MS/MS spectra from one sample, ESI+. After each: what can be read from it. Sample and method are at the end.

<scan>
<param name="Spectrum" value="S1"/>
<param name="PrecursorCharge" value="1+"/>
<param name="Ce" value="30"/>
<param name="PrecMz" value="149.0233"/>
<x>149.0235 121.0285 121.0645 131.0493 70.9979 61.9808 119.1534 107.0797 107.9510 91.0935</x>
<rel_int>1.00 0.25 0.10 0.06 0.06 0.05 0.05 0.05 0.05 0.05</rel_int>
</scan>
Best ion formula, uncertain: C8H5O3+. Observed at 6.9 min.

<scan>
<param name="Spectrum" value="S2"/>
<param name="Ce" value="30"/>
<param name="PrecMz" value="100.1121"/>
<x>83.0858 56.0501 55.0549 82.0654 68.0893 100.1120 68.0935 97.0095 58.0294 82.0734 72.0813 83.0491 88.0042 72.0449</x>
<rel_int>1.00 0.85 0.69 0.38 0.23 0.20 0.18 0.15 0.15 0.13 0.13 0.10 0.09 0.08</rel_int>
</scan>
Best ion formula, uncertain: C6H14N+. The call may need more than this one scan. (p = 0.84) The spectrum may be mixed. Observed at 7.2 min.
Possible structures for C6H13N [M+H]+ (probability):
- Cyclohexylamine, NC1CCCCC1: 0.42
- other: 0.58
Peak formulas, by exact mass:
- m/z 55.0549 C4H7+
- m/z 56.0501 C3H6N+
- m/z 72.0813 C4H10N+
- m/z 83.0858 C6H11+
- m/z 100.1120 C6H14N+ (precursor)

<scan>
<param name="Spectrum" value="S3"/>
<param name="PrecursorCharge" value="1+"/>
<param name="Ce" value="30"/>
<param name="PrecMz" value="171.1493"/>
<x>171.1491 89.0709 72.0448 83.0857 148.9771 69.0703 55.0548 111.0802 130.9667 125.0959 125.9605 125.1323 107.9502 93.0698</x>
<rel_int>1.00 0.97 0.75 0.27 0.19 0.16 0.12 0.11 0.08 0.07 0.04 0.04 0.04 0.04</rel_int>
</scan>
C9H19N2O+; most likely C9H18N2O as [M+H]+. No structure assigned. (p = 0.87). Observed at 7.0 min.
Possible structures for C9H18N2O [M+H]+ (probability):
- 3-Cyclohexyl-1,1-dimethylurea, CN(C)C(=O)NC1CCCCC1: 0.27
- other: 0.73
Peak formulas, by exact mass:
- m/z 55.0548 C4H7+
- m/z 69.0703 C5H9+
- m/z 72.0448 C3H6NO+
- m/z 83.0857 C6H11+
- m/z 89.0709 C3H9N2O+
- m/z 111.0802 C7H11O+
- m/z 125.0959 C8H13O+
- m/z 171.1491 C9H19N2O+ (precursor)

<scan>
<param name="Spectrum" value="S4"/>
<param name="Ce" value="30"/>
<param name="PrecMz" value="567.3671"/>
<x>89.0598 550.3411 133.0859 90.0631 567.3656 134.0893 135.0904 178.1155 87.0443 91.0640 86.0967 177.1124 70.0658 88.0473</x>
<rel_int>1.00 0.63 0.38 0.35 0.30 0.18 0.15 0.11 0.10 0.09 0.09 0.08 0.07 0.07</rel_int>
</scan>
Mass differences fit NH3 to 550.3411. By mass alone: 133.0859 C6H13O3+, 89.0598 C4H9O2+, 87.0443 C4H7O2+, 86.0967 C5H12N+, 70.0658 C4H8N+. Commonly read as 133.0859 (polyethylene glycol unit), 89.0598 (polyethylene glycol unit), though other structures fit. Observed at 7.0 min.

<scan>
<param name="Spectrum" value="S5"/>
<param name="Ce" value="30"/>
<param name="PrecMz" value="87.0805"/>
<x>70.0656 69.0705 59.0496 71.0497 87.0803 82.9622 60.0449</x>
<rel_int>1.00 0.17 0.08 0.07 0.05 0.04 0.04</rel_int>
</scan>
Mass differences fit H2O to 69.0705. By mass alone: 71.0497 C4H7O+, 69.0705 C5H9+, 59.0496 C3H7O+. Observed at 6.9 min.

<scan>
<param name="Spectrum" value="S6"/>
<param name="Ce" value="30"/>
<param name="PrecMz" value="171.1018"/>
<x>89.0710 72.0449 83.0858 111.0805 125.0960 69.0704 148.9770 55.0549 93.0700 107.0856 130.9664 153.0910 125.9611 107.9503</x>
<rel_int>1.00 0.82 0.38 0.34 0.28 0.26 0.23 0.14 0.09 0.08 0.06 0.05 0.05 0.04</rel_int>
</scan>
Ion formula C9H15O3+; adduct and structure open. Another ion of the same compound would help confirm this. The spectrum may be mixed. Observed at 7.0 min.

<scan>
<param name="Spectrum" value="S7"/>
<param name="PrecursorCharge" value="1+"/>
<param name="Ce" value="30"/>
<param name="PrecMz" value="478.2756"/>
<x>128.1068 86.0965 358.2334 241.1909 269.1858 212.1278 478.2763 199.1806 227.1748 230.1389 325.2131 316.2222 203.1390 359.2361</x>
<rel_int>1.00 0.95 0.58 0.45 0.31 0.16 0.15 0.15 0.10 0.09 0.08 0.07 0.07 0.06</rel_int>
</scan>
C21H40N3O9+; most likely C21H39N3O9 as [M+H]+. No structure assigned. (p = 0.89). Observed at 7.0 min.
Peak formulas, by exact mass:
- m/z 86.0965 C5H12N+
- m/z 128.1068 C7H14NO+
- m/z 199.1806 C11H23N2O+
- m/z 203.1390 C9H19N2O3+
- m/z 212.1278 C11H18NO3+
- m/z 227.1748 C12H23N2O2+
- m/z 230.1389 C11H20NO4+
- m/z 241.1909 C13H25N2O2+
- m/z 269.1858 C14H25N2O3+
- m/z 316.2222 C15H30N3O4+
- m/z 325.2131 C17H29N2O4+
- m/z 358.2334 C17H32N3O5+
- m/z 478.2763 C21H40N3O9+ (precursor)

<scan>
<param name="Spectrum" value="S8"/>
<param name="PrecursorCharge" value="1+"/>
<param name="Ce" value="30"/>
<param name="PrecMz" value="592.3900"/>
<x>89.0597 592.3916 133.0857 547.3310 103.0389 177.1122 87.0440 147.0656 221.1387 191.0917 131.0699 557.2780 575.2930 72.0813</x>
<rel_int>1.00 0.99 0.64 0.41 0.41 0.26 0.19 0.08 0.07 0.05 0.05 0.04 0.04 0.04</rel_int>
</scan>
C26H58NO13+; most likely C26H54O13 as [M+NH4]+. No structure assigned. Class: Organooxygen compounds. (p = 0.74). Observed at 7.0 min.
Possible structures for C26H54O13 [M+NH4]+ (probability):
- CCOCCOCCOCCOCCOCCOCCOCCOCCOCCOCCOCCOCCO: 0.30
- OCCOCCOCCOCCOCCOCCCCOCCOCCOCCOCCOCCOCCO: 0.05
- other: 0.65
Peak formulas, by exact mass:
- m/z 87.0440 C4H7O2+
- m/z 89.0597 C4H9O2+
- m/z 103.0389 C4H7O3+
- m/z 131.0699 C6H11O3+
- m/z 133.0857 C6H13O3+
- m/z 147.0656 C6H11O4+
- m/z 177.1122 C8H17O4+
- m/z 191.0917 C8H15O5+
- m/z 221.1387 C10H21O5+
- m/z 547.3310 C24H51O13+
- m/z 592.3916 C26H58NO13+ (precursor)

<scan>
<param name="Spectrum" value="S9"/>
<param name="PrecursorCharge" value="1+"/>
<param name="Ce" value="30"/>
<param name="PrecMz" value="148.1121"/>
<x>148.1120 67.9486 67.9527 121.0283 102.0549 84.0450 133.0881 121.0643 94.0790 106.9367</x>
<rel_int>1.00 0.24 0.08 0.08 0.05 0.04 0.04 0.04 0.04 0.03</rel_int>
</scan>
Ion formula C10H14N+; adduct and structure open. Possibly formed in the source. Observed at 7.0 min.

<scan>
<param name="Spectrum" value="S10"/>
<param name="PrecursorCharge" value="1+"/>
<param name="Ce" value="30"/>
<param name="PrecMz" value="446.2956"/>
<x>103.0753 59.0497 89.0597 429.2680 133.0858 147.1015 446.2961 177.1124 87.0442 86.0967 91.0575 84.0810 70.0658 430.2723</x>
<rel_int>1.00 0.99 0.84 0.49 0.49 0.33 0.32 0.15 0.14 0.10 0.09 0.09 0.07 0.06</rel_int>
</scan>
Likely nonaethylene glycol monomethyl ether, COCCOCCOCCOCCOCCOCCOCCOCCOCCO (C19H40O10, [M+NH4]+). (p = 0.73). Observed at 7.1 min.
Possible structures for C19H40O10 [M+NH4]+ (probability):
- nonaethylene glycol monomethyl ether, COCCOCCOCCOCCOCCOCCOCCOCCOCCO: 0.73
- other: 0.27
Peak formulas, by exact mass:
- m/z 59.0497 C3H7O+
- m/z 87.0442 C4H7O2+
- m/z 89.0597 C4H9O2+
- m/z 103.0753 C5H11O2+ (piece *CCOCCOC)
- m/z 133.0858 C6H13O3+
- m/z 147.1015 C7H15O3+ (piece *CCOCCOCCOC)
- m/z 177.1124 C8H17O4+
- m/z 429.2680 C19H41O10+
- m/z 446.2961 C19H44NO10+ (precursor)

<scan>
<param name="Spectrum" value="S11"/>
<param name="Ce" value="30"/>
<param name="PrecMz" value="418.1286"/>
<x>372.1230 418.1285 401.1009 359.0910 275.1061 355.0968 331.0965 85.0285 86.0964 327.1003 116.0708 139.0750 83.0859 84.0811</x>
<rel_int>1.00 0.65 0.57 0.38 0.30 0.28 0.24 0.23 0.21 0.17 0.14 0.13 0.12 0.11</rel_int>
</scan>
Best ion formula, uncertain: C24H20NO6+. (p = 0.74). Observed at 7.2 min.
Peak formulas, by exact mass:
- m/z 83.0859 C6H11+
- m/z 84.0811 C5H10N+
- m/z 85.0285 C4H5O2+
- m/z 116.0708 C5H10NO2+
- m/z 139.0750 C8H11O2+
- m/z 275.1061 C19H15O2+
- m/z 327.1003 C22H15O3+
- m/z 331.0965 C21H15O4+
- m/z 355.0968 C23H15O4+
- m/z 359.0910 C22H15O5+
- m/z 372.1230 C23H18NO4+
- m/z 401.1009 C24H17O6+
- m/z 418.1285 C24H20NO6+ (precursor)

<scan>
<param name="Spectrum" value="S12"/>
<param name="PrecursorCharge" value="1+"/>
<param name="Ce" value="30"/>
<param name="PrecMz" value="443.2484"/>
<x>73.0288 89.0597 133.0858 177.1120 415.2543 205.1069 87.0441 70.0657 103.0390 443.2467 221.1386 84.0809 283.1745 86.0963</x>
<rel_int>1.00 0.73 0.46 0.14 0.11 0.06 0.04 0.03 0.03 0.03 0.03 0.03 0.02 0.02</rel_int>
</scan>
C19H39O11+; most likely C19H38O11 as [M+H]+. No structure assigned. (p = 0.76). Observed at 7.1 min.
Possible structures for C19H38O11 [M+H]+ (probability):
- O=COCCOCCOCCOCCOCCOCCOCCOCCOCCO (in silico): 0.17
- O=C(O)CCOCCOCCOCCOCCOCCOCCOCCOCCO: 0.05
- other: 0.78
Peak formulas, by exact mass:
- m/z 73.0288 C3H5O2+
- m/z 89.0597 C4H9O2+
- m/z 133.0858 C6H13O3+
- m/z 177.1120 C8H17O4+
- m/z 205.1069 C9H17O5+
- m/z 415.2543 C18H39O10+
- m/z 443.2467 C19H39O11+ (precursor)

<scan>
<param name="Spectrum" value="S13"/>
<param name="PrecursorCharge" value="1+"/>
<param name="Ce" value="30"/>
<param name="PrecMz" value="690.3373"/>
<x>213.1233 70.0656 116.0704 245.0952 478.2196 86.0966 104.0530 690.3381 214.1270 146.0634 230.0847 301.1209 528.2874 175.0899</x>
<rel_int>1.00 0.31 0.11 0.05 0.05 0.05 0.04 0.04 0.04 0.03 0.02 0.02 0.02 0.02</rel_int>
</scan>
C30H52N5O11S+; most likely C30H51N5O11S as [M+H]+. No structure assigned. (p = 0.87). Observed at 7.0 min.
Possible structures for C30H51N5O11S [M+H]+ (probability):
- CSCCC(NCC(=O)C(O)C(O)C(O)CO)C(=O)NC(C)C(=O)NC(CC(C)C)C(=O)N1CCCC1C(=O)N1CCCC1C(=O)O (in silico): 0.20
- other: 0.80
Peak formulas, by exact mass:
- m/z 70.0656 C4H8N+
- m/z 86.0966 C5H12N+
- m/z 104.0530 C4H10NS+
- m/z 116.0704 C5H10NO2+
- m/z 213.1233 C10H17N2O3+
- m/z 690.3381 C30H52N5O11S+ (precursor)

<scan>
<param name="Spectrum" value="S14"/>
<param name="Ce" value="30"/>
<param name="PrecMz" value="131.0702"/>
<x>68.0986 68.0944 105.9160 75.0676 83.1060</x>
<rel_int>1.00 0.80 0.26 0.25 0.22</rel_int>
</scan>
Best ion formula, uncertain: C6H11O3+. Much of the strong signal is not assigned to this ion. Observed at 7.0 min.

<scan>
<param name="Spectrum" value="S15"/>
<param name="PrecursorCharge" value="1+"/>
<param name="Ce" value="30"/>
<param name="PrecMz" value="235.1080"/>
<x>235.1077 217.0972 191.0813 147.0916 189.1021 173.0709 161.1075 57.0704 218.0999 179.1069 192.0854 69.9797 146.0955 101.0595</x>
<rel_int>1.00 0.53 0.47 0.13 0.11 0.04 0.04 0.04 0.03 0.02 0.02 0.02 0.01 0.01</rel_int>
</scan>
Tentatively 4-(2-hydroxyethyl)-6,7-dimethyl-1H-quinoxaline-2,3-dione, Cc1cc2[nH]c(=O)c(=O)n(CCO)c2cc1C (C12H14N2O3, [M+H]+). (p = 0.56). Observed at 7.2 min.
Possible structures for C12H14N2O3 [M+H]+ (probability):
- 4-(2-hydroxyethyl)-6,7-dimethyl-1H-quinoxaline-2,3-dione, Cc1cc2[nH]c(=O)c(=O)n(CCO)c2cc1C: 0.56
- other: 0.44
Peak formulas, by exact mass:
- m/z 57.0704 C4H9+
- m/z 147.0916 C9H11N2+
- m/z 161.1075 C10H13N2+
- m/z 173.0709 C10H9N2O+
- m/z 179.1069 C11H15O2+
- m/z 189.1021 C11H13N2O+
- m/z 191.0813 C10H11N2O2+
- m/z 217.0972 C12H13N2O2+
- m/z 235.1077 C12H15N2O3+ (precursor)

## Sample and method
Mass spectrometer: Thermo Scientific Q Exactive Plus
